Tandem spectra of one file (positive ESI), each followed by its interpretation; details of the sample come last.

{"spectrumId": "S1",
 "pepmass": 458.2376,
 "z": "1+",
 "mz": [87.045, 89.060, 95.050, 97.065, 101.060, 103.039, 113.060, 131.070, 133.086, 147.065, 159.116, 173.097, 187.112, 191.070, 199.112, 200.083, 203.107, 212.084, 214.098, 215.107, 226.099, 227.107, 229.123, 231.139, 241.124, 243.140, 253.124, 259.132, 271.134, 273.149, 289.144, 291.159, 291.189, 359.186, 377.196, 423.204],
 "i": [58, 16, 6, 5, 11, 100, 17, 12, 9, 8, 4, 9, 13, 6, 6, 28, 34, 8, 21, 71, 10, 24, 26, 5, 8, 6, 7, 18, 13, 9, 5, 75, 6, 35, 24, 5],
 "ann": ["C4H7O2+", "C4H9O2+", "C6H7O+", "C6H9O+", "C5H9O2+", "C4H7O3+", "C6H9O2+", "C6H11O3+", "C6H13O3+", "C6H11O4+", "C12H15+", "C12H13O+", "C13H15O+", "C11H11O3+", "C14H15O+", "C13H12O2+•", "C13H15O2+", "", "", "C14H15O2+", "C15H14O2+•", "C15H15O2+", "C15H17O2+", "C15H19O2+", "C16H17O2+", "", "", "", "", "", "", "C17H23O4+", "", "C21H27O5+ (CH9NO4 lost)", "C21H29O6+ (CH7NO3 lost)", ""]}
ID: Ion formula probably C22H36NO9+. This ion alone may not settle the call. Estimated probability 0.58. Retention 7.3 min.

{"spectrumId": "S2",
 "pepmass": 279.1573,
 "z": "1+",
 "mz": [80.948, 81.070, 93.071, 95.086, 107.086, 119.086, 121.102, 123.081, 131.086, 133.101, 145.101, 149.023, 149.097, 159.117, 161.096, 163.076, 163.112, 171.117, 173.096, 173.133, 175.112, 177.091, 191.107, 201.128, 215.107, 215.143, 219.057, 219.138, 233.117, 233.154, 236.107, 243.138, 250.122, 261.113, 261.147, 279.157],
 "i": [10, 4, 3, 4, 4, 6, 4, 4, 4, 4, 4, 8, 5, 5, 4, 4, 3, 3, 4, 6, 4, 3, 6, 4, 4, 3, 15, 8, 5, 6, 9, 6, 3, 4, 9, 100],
 "ann": ["", "C6H9+", "C7H9+", "C7H11+", "C8H11+", "C9H11+", "C9H13+", "C8H11O+", "C10H11+", "C10H13+", "C11H13+", "", "C10H13O+", "C12H15+", "C11H13O+", "", "C11H15O+", "C13H15+", "C12H13O+", "C13H17+", "C12H15O+", "C11H13O2+", "C12H15O2+ (C2H9NaO2 lost)", "C14H17O+ (H7NaO3 lost)", "", "", "", "C14H19O2+ (H5NaO2 lost)", "", "", "", "", "", "", "C14H22NaO3+ (H2O lost)", "precursor"]}
ID: Ion formula probably C14H24NaO4+. This scan alone may not settle the call. Estimated probability 0.64. Retention 7.0 min.

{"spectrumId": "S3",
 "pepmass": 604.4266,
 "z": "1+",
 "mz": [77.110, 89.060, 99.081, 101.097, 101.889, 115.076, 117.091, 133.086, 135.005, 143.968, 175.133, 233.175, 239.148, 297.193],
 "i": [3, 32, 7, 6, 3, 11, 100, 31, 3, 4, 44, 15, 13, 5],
 "ann": ["", "C4H9O2+", "C6H11O+", "C6H13O+", "", "C6H11O2+", "C6H13O2+", "C6H13O3+", "", "", "C9H19O3+", "C12H25O4+", "", ""]}
ID: Ion formula probably C28H62NO12+. The call may need more than this one scan. Estimated probability 0.61. Retention 6.8 min.

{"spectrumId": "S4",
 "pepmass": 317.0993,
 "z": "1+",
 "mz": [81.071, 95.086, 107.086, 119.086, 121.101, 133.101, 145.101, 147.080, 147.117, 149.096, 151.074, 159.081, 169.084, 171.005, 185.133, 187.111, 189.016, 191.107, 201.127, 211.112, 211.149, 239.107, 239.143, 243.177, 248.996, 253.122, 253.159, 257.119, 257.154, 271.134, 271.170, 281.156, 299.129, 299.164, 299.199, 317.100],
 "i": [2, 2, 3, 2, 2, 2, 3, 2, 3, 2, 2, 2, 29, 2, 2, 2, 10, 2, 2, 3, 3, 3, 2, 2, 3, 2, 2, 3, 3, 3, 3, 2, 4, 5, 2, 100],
 "ann": ["C6H9+", "C7H11+", "C8H11+", "C9H11+", "C9H13+", "C10H13+", "C11H13+", "C10H11O+", "C11H15+", "C10H13O+", "C7H12NaO2+", "C11H11O+", "C7H14NaO3+", "", "", "C13H15O+", "C8H6NaO4+", "C12H15O2+", "", "", "", "", "", "", "", "", "", "", "", "", "", "", "", "", "", "precursor"]}
ID: Ion C15H18NaO6+, likely [M+Na]+ of C15H18O6; structure open. Estimated probability 0.78. Retention 7.2 min.
Possible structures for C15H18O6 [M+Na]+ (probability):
  2-(5-carboxyhexoxycarbonyl)benzoic acid, CC(CCCCOC(=O)c1ccccc1C(=O)O)C(=O)O (0.09)
  2-(4-carboxy-2-ethylbutoxy)carbonylbenzoic acid, CCC(CCC(=O)O)COC(=O)c1ccccc1C(=O)O (0.06)
  2-(1-carboxy-4-methylpentoxy)carbonylbenzoic acid, CC(C)CCC(OC(=O)c1ccccc1C(=O)O)C(=O)O (0.06)
  something else (0.79)

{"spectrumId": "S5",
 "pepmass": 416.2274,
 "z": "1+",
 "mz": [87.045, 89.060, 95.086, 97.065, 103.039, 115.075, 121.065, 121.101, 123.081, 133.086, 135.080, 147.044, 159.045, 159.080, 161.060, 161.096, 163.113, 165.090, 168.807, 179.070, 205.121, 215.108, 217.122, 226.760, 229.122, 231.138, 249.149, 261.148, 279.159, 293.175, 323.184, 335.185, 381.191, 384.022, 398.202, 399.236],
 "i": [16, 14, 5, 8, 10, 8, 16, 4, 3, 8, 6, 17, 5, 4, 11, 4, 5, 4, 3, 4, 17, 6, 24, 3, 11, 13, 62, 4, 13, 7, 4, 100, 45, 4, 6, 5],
 "ann": ["C4H7O2+", "C4H9O2+", "C7H11+", "C6H9O+", "C4H7O3+", "C6H11O2+", "C8H9O+", "C9H13+", "", "C6H13O3+", "C9H11O+", "C9H7O2+", "C10H7O2+", "", "C10H9O2+", "", "C11H15O+", "", "", "", "", "", "C14H17O2+", "", "", "", "C15H21O3+", "", "C16H23O4+", "C17H25O4+", "", "C19H27O5+ (CH7NO3 lost)", "C20H29O7+ (H2O + NH3 lost)", "", "", ""]}
ID: Ion formula probably C20H34NO8+. Estimated probability 0.84. Retention 7.3 min.

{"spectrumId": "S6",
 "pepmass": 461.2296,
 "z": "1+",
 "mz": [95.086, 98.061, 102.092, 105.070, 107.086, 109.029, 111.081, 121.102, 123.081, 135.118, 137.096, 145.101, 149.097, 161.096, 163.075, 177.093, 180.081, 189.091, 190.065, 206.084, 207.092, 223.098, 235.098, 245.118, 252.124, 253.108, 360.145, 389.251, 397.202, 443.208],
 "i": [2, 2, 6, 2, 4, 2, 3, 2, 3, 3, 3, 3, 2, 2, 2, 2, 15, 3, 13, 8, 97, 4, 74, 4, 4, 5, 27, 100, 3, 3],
 "ann": ["", "", "C5H12NO+", "", "", "", "", "", "", "", "", "", "", "", "", "", "C13H10N+", "", "C14H8N+", "", "C14H11N2+", "", "C14H11N4+", "", "C14H14N5+", "C14H13N4O+", "C20H18N5O2+", "", "", ""]}
ID: Ion C25H29N6O3+, likely [M+H]+ of C25H28N6O3; structure open. Estimated probability 0.94. Retention 7.1 min.

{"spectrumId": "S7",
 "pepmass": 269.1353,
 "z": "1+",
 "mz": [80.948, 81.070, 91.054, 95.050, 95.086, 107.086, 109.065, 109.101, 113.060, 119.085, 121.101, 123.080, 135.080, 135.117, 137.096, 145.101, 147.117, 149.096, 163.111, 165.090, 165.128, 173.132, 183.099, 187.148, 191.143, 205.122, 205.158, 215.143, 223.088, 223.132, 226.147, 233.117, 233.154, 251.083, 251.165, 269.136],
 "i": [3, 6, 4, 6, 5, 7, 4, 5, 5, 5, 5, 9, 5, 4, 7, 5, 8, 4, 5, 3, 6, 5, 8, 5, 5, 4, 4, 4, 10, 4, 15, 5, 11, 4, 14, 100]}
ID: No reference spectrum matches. Formula: undetermined. By mass alone: 119.085 C9H11+, 113.060 C6H9O2+, 109.101 C8H13+, 107.086 C8H11+, 95.086 C7H11+, 91.054 C7H7+, 81.070 C6H9+. Retention 7.3 min.

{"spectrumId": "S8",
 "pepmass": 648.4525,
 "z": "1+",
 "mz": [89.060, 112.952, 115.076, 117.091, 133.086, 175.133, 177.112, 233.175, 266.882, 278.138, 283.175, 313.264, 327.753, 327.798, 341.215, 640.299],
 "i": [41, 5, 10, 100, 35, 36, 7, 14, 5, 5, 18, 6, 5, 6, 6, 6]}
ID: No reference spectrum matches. Formula: undetermined. By mass alone: 133.086 C6H13O3+, 117.091 C6H13O2+, 115.076 C6H11O2+, 89.060 C4H9O2+. Retention 6.9 min.

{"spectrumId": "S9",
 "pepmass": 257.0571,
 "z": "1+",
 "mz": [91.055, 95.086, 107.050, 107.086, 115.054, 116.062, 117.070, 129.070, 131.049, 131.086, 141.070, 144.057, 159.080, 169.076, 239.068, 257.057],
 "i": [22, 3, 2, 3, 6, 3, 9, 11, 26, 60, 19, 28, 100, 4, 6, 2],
 "ann": ["C7H7+", "", "", "", "C9H7+", "", "C9H9+", "C10H9+", "C9H7O+", "C10H11+", "C11H9+", "C10H8O+•", "C11H11O+ (H3PO4 lost)", "", "", "precursor"]}
ID: Ion formula probably C11H14O5P+. Estimated probability 0.61. Retention 7.1 min.

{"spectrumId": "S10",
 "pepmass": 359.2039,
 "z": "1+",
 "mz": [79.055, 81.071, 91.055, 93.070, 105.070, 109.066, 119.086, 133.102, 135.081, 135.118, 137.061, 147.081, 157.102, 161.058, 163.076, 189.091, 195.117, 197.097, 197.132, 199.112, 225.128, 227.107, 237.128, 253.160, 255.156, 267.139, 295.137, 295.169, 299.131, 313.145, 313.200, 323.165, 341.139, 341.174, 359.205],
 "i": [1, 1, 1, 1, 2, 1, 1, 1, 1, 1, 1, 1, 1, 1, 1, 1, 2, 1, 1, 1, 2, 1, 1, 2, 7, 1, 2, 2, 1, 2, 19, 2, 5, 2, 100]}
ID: The ion is C16H32NaO7+. This ion alone may not settle the call. Retention 6.8 min.

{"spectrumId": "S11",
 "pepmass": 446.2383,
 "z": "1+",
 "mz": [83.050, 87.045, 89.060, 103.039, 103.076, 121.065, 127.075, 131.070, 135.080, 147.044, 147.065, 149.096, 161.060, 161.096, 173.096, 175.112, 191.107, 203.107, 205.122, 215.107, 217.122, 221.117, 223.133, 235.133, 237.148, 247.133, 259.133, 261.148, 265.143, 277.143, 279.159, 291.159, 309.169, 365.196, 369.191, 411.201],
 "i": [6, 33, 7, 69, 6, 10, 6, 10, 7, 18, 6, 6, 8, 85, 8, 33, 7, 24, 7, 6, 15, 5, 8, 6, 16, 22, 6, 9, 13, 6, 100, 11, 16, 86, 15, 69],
 "ann": ["C5H7O+", "C4H7O2+", "C4H9O2+", "C4H7O3+", "C5H11O2+", "C8H9O+", "C7H11O2+", "C6H11O3+", "C9H11O+", "C9H7O2+", "C6H11O4+", "C10H13O+", "C10H9O2+", "C11H13O+", "C12H13O+", "C12H15O+", "C12H15O2+", "C13H15O2+", "C13H17O2+", "C14H15O2+", "C14H17O2+", "C13H17O3+", "C13H19O3+", "C14H19O3+", "C14H21O3+", "", "", "", "C15H21O4+", "", "C16H23O4+", "", "C17H25O5+", "C20H29O6+ (CH7NO3 lost)", "C19H29O7+ (C2H7NO2 lost)", "C21H31O8+ (H2O + NH3 lost)"]}
ID: Ion C21H36NO9+, likely [M+NH4]+ of C21H32O9; structure open. Estimated probability 0.77. Retention 6.9 min.

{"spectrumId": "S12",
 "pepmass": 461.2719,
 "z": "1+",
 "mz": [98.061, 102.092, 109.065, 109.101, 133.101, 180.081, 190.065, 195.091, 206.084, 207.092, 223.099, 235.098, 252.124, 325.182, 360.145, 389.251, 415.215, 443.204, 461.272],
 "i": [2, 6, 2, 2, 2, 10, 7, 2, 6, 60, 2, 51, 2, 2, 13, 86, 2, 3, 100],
 "ann": ["", "", "", "", "", "", "", "", "", "", "", "C13H15O4+", "", "", "", "C18H38NaO7+ (C3H4O2 lost)", "", "", "precursor"]}
ID: Ion C21H42NaO9+, likely [M+Na]+ of C21H42O9; structure open. This ion alone may not settle the call. Estimated probability 0.80. Retention 7.1 min.

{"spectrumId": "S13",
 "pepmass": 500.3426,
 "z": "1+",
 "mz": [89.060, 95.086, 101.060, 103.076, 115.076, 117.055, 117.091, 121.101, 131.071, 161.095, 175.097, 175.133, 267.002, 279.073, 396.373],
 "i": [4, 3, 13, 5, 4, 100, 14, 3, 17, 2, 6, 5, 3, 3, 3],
 "ann": ["C4H9O2+", "", "C5H9O2+", "C5H11O2+", "", "C5H9O3+", "C6H13O2+", "", "C6H11O3+", "", "C8H15O4+", "C9H19O3+", "", "", ""]}
ID: Ion C23H50NO10+, likely [M+NH4]+ of C23H46O10; structure open. Estimated probability 0.89. Retention 7.3 min.
Possible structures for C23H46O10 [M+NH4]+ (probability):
  CC(O)COC(C)COC(C)COC(C)COC(C)COC(C)COC(C)COCC(=O)O (in silico) (0.12)
  CC(CO)OCC(C)OCC(C)OCC(C)OCC(C)OCC(C)OCC(C)OCC(=O)O (in silico) (0.04)
  CC(O)COC(C)COC(C)COC(C)COC(C)COC(C)COC(C)COC(=O)CO (in silico) (0.03)
  something else (0.81)

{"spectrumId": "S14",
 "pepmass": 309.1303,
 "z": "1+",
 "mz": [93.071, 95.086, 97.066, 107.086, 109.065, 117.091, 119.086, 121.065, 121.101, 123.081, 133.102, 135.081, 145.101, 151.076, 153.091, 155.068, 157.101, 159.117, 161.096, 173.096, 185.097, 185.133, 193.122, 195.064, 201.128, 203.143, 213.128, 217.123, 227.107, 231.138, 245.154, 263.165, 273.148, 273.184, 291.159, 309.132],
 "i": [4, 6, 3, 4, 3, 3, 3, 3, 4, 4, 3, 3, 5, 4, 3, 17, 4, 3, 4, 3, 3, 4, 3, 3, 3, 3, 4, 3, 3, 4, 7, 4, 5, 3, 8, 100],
 "ann": ["C7H9+", "C7H11+", "C6H9O+", "C8H11+", "C7H9O+", "C6H13O2+", "C9H11+", "C8H9O+", "C9H13+", "C8H11O+", "C10H13+", "C9H11O+", "C11H13+", "C9H11O2+", "C9H13O2+", "C6H12NaO3+", "C12H13+", "C12H15+", "C11H13O+", "C12H13O+", "C13H13O+", "", "C12H17O2+", "C8H12NaO4+", "", "", "", "C14H17O2+ (H5NaO4 lost)", "", "", "", "", "", "", "", "precursor"]}
ID: Ion formula probably C14H22NaO6+. Estimated probability 0.61. Retention 7.0 min.

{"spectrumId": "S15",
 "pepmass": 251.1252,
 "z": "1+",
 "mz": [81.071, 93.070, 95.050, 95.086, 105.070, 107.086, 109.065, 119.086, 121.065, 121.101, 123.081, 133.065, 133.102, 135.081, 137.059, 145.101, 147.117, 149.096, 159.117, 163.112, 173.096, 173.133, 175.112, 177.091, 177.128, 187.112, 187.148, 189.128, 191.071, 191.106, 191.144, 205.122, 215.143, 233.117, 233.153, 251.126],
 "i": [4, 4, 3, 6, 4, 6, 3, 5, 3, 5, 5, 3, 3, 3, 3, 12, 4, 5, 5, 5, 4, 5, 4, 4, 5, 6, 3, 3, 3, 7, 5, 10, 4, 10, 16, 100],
 "ann": ["C6H9+", "C7H9+", "C6H7O+", "C7H11+", "C8H9+", "C8H11+", "C7H9O+", "C9H11+", "C8H9O+", "C9H13+", "C8H11O+", "C9H9O+", "C10H13+", "C9H11O+", "C8H9O2+", "C11H13+", "C11H15+", "C10H13O+", "C12H15+ (H5NaO4 lost)", "C11H15O+ (CH5NaO3 lost)", "C12H13O+ (H7NaO3 lost)", "", "C12H15O+ (H5NaO3 lost)", "C11H13O2+ (CH7NaO2 lost)", "C12H17O+ (H3NaO3 lost)", "", "", "", "", "C12H15O2+ (H5NaO2 lost)", "", "", "", "", "", "precursor"]}
ID: Ion C12H20NaO4+, likely [M+Na]+ of C12H20O4; structure open. Estimated probability 0.76. Retention 6.9 min.

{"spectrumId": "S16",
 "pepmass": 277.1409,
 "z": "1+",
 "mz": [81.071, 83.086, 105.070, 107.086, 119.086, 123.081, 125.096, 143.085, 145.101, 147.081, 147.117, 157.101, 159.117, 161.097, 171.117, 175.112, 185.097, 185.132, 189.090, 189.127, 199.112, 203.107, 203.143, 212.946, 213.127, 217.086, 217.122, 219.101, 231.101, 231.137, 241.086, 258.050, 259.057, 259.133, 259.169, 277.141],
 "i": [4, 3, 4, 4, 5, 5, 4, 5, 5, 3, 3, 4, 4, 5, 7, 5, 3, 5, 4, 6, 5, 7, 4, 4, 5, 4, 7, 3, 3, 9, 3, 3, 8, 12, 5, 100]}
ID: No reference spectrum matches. Formula: undetermined. Neutral losses: CH2O2 to 231.137. By mass alone: 147.117 C11H15+, 125.096 C8H13O+, 123.081 C8H11O+, 119.086 C9H11+, 107.086 C8H11+, 105.070 C8H9+, 83.086 C6H11+, 81.071 C6H9+. Retention 6.9 min.

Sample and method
Source given for the study: environmental samples
Acquired on: Q Exactive
Study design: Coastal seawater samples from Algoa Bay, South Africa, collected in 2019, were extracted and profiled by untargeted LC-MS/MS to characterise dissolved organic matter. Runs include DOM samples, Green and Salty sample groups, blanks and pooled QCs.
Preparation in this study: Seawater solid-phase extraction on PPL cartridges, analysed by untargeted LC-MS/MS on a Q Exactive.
Material: coastal sea water DOM
Extract: PPL solid-phase extraction
Dataset: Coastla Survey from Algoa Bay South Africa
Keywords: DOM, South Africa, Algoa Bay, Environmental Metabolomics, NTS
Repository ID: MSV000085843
